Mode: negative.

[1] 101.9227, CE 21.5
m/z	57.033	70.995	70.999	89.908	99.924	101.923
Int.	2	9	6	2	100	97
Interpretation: Reads as inorganic or metal-containing ion. This scan alone may not settle the call. The spectrum may be mixed. Observed at 1200 s.

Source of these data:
Organism: Solanum lycopersicum
MS platform: Thermo Q Exactive Plus Orbitrap
Run details: method: C30 reversed phase, negative mode; strain: Moneymaker; treatment: control (no waterlogging); material: roots; extract: isopropanol/chloroform/methanol lipid extraction; chromatography: Reversed phase; Thermo Accucore C30 (150 x 2.1mm,2.6um)
Dataset: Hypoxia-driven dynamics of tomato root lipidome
